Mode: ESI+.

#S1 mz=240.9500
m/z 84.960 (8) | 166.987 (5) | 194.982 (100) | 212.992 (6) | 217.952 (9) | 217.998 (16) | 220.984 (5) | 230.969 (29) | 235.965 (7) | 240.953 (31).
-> Likely inorganic or metal-containing ion. (p = 0.80). Elutes at 0.6 min.

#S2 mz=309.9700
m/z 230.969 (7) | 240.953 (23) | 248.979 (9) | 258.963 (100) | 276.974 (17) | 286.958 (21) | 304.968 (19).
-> Likely inorganic or metal-containing ion. (p = 0.80). Elutes at 0.6 min.

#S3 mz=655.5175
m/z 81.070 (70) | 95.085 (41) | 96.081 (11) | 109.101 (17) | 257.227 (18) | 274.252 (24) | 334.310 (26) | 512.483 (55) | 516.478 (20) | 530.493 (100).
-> Low-mass fragments fit 109.101 C8H13+, 96.081 C6H10N+, 95.085 C7H11+, 81.070 C6H9+. Candidate ion formulas, none certain: C37H72N2O5P+ 0.15. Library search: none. Elutes at 10.6 min.

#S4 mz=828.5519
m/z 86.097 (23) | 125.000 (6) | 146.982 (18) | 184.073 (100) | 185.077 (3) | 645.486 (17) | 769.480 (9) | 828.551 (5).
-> Tentative composition C46H80NNaO8P+. Likely class: Glycerophospholipids. (p = 0.85). Elutes at 10.6 min.
Annotated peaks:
- 86.097 C5H12N+
- 146.982 C2H5NaO4P+
- 769.480 C43H71NaO8P+ loss of C3H9N
- 828.551 C46H80NNaO8P+ precursor

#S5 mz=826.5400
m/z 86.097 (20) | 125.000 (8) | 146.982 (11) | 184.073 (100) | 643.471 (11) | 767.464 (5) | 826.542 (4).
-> A weak lead: PC 40:10, C48H76NO8P, [M+H]+. This ion alone may not settle the call. (p = 0.68). Elutes at 10.7 min.
Annotated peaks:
- 86.097 C5H12N+
- 125.000 C2H6O4P+
- 184.073 C5H15NO4P+
- 767.464 C45H68O8P+ loss of C3H9N
- 826.542 C48H77NO8P+ precursor

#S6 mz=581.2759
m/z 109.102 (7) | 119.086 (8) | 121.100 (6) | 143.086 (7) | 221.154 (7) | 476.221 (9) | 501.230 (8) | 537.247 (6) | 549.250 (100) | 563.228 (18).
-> Neutral losses: CH4O to 549.250. Low-mass fragments fit 143.086 C11H11+, 119.086 C9H11+, 109.102 C8H13+. No confident formula. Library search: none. Elutes at 10.8 min.

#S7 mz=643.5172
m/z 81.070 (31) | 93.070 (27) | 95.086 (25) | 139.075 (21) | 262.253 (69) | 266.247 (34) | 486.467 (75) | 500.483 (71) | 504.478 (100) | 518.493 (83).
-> Likely formula C36H71N2O5P ([M+H]+, ion C36H72N2O5P+). (p = 0.76). Elutes at 10.8 min.
Annotated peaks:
- 81.070 C6H9+
- 93.070 C7H9+
- 95.086 C7H11+
- 139.075 C8H11O2+
- 262.253 C18H32N+
- 266.247 C17H32NO+
- 486.467 C33H60NO+
- 500.483 C34H62NO+
- 504.478 C33H62NO2+
- 518.493 C34H64NO2+

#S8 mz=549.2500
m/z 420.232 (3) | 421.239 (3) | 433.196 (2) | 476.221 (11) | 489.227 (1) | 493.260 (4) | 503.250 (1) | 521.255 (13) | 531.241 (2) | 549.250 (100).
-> Neutral losses: H2O to 531.241, CO to 521.255. Candidate ion formulas, none certain: C33H33N4O4+ 0.43. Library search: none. Elutes at 11.1 min.

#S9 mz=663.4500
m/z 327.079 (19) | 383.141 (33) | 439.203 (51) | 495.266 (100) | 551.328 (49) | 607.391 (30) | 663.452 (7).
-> Likely Tris(2,4-di-tert-butylphenyl)phosphate, CC(C)(C)c1ccc(OP(=O)(Oc2ccc(C(C)(C)C)cc2C(C)(C)C)Oc2ccc(C(C)(C)C)cc2C(C)(C)C)c(C(C)(C)C)c1 (C42H63O4P, [M+H]+). Likely class: Organic phosphoric acids and derivatives. (p = 0.78). Elutes at 11.1 min.
Chance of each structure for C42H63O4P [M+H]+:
- 78% Tris(2,4-di-tert-butylphenyl)phosphate, CC(C)(C)c1ccc(OP(=O)(Oc2ccc(C(C)(C)C)cc2C(C)(C)C)Oc2ccc(C(C)(C)C)cc2C(C)(C)C)c(C(C)(C)C)c1
- 4% tris(3,5-ditert-butylphenyl) phosphate, CC(C)(C)c1cc(OP(=O)(Oc2cc(C(C)(C)C)cc(C(C)(C)C)c2)Oc2cc(C(C)(C)C)cc(C(C)(C)C)c2)cc(C(C)(C)C)c1
- 18% none of these
Annotated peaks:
- 327.079 C18H16O4P+
- 383.141 C22H24O4P+
- 439.203 C26H32O4P+
- 495.266 C30H40O4P+
- 551.328 C34H48O4P+
- 607.391 C38H56O4P+ loss of C4H8
- 663.452 C42H64O4P+ precursor

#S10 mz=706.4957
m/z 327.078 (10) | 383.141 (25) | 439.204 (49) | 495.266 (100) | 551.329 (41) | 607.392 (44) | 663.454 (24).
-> Candidate ion formulas, none certain: C44H69NO4P+ 0.15. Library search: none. Elutes at 11.2 min.

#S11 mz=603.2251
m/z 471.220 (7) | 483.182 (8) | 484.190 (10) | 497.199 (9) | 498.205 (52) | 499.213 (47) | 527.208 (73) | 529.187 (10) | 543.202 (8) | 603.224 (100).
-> Tentative composition C35H31N4O6+. (p = 0.57). Elutes at 11.2 min.
Chance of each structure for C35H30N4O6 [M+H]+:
- 46% C=CC1=C(C)C2=NC1=CC1=C(C)C3=C(O)C(O)(C(=O)OC)C(=C4N=C(C=c5[nH]c(c(C=C)c5C)=C2)C(C)=C4C=CC(=O)O)C3=N1
- 54% none of these
Annotated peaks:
- 471.220 C33H29NO2+•
- 484.190 C33H26NO3+
- 527.208 C33H27N4O3+ loss of C2H4O3
- 529.187 C32H25N4O4+ loss of C3H6O2
- 543.202 C33H27N4O4+ loss of C2H4O2
- 603.224 C35H31N4O6+ precursor

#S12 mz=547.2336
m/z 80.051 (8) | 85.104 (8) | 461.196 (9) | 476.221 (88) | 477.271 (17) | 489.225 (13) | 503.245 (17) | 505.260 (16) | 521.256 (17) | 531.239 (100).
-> Tentative composition C33H31N4O4+. This scan alone may not settle the call. Elutes at 11.3 min.

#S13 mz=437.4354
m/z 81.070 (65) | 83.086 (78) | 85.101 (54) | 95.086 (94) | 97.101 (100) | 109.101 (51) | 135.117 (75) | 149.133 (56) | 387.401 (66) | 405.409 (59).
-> Neutral losses: CH4O to 405.409. Candidate ion formulas, none certain: C29H57O2+ 0.89. Top candidate: [M+H]+ of C29H56O2. Under C29H57O2+: fragment formulas: 405.409 C28H53O+, 149.133 C11H17+, 135.117 C10H15+, 109.101 C8H13+, 97.101 C7H13+, 95.086 C7H11+, 85.101 C6H13+, 83.086 C6H11+, 81.070 C6H9+. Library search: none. Elutes at 11.9 min.

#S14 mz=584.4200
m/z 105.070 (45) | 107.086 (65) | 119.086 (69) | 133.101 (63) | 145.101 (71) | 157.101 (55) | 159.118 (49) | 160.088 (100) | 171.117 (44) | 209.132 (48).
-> Low-mass fragments fit 171.117 C13H15+, 157.101 C12H13+, 145.101 C11H13+, 133.101 C10H13+, 119.086 C9H11+, 107.086 C8H11+, 105.070 C8H9+. No confident formula. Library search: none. Elutes at 11.9 min.

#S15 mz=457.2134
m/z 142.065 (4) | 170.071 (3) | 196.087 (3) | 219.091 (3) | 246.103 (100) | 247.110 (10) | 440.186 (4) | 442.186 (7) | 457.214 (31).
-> Tentatively Sudan Black B, CC1(C)Nc2cccc3c(N=Nc4ccc(N=Nc5ccccc5)c5ccccc45)ccc(c23)N1 (C29H24N6, [M+H]+). (p = 0.68). Elutes at 11.9 min.
Chance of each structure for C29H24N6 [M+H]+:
- 68% Sudan Black B, CC1(C)Nc2cccc3c(N=Nc4ccc(N=Nc5ccccc5)c5ccccc45)ccc(c23)N1
- 8% CC1(C)Nc2cccc3ccc(N=Nc4ccc(N=Nc5ccccc5)c5ccccc45)c(c23)N1
- 24% none of these
Annotated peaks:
- 246.103 C16H12N3+
- 247.110 C16H13N3+•
- 440.186 C29H22N5+ loss of NH3
- 457.214 C29H25N6+ precursor

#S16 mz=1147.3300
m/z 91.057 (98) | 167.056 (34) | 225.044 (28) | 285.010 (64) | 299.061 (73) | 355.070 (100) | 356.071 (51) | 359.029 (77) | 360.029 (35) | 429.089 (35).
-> Likely siloxane background ion. (p = 0.95). Elutes at 12.0 min.

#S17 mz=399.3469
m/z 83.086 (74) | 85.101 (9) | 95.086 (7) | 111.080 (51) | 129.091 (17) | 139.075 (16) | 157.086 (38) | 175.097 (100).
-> Tentatively 10-O-(2-ethylbutyl) 1-O-octyl decanedioate, CCCCCCCCOC(=O)CCCCCCCCC(=O)OCC(CC)CC or a related isomer (C24H46O4, [M+H]+). Likely class: Fatty Acyls. (p = 0.50). Elutes at 12.2 min.
Annotated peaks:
- 83.086 C6H11+
- 85.101 C6H13+
- 95.086 C7H11+
- 111.080 C7H11O+
- 129.091 C7H13O2+
- 139.075 C8H11O2+
- 157.086 C8H13O3+
- 175.097 C8H15O4+

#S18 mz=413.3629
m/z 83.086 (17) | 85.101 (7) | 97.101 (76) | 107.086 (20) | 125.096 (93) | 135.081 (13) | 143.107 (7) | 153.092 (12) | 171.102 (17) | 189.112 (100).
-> Tentatively 1-O-heptyl 10-O-octyl decanedioate, CCCCCCCCOC(=O)CCCCCCCCC(=O)OCCCCCCC or a related isomer (C25H48O4, [M+H]+). Likely class: Fatty Acyls. (p = 0.52). Elutes at 12.5 min.
Annotated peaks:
- 83.086 C6H11+
- 85.101 C6H13+
- 97.101 C7H13+
- 107.086 C8H11+
- 125.096 C8H13O+
- 135.081 C9H11O+
- 143.107 C8H15O2+
- 153.092 C9H13O2+
- 171.102 C9H15O3+
- 189.112 C9H17O4+

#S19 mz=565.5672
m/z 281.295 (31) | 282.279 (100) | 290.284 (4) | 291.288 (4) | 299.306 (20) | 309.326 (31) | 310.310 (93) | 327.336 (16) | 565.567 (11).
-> [M+H]+ of C36H72N2O2; probably N-[2-(hexadecanoylamino)ethyl]octadecanamide, CCCCCCCCCCCCCCCCCC(=O)NCCNC(=O)CCCCCCCCCCCCCCC or a near isomer. Likely class: Fatty Acyls. (p = 0.73). Elutes at 12.6 min.
Chance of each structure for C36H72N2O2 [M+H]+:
- 73% N-[2-(hexadecanoylamino)ethyl]octadecanamide, CCCCCCCCCCCCCCCCCC(=O)NCCNC(=O)CCCCCCCCCCCCCCC
- 27% none of these
Annotated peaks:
- 281.295 C18H37N2+
- 282.279 C18H36NO+
- 290.284 C20H36N+
- 299.306 C18H39N2O+
- 309.326 C20H41N2+
- 310.310 C20H40NO+
- 327.336 C20H43N2O+
- 565.567 C36H73N2O2+ precursor

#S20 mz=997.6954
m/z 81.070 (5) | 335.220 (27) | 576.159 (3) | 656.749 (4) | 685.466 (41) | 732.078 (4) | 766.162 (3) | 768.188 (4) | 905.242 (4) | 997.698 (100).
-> Tentative composition C57H98NaO12+. Elutes at 12.8 min.
Annotated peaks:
- 81.070 C6H9+
- 335.220 C18H32NaO4+
- 997.698 C57H98NaO12+ precursor

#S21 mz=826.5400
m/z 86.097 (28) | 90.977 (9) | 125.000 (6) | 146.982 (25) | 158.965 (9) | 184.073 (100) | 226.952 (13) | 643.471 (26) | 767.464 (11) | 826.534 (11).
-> A weak lead: PC 40:10, C48H76NO8P, [M+H]+. This ion alone may not settle the call. (p = 0.65). Elutes at 13.1 min.
Annotated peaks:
- 86.097 C5H12N+
- 125.000 C2H6O4P+
- 184.073 C5H15NO4P+
- 767.464 C45H68O8P+ loss of C3H9N
- 826.534 C48H77NO8P+ precursor

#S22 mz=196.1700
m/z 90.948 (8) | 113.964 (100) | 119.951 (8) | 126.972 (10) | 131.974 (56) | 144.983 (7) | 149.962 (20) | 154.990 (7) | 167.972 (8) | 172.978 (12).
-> Likely inorganic or metal-containing ion. (p = 0.80). Elutes at 13.1 min.

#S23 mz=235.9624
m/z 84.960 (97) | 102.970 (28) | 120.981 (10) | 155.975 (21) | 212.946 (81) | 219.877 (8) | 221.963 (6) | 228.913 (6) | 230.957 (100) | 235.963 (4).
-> Likely inorganic or metal-containing ion. (p = 0.80). Elutes at 13.2 min.

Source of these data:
Source given for the study: environmental samples
Mass spectrometer: Q Exactive
Study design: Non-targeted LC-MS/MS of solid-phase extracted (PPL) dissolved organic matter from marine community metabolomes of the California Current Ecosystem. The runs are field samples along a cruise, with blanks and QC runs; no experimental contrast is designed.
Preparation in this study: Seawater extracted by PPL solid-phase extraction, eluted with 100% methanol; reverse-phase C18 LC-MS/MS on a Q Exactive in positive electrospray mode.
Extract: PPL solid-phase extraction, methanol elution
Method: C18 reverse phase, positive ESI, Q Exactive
Material: seawater dissolved organic matter
Project: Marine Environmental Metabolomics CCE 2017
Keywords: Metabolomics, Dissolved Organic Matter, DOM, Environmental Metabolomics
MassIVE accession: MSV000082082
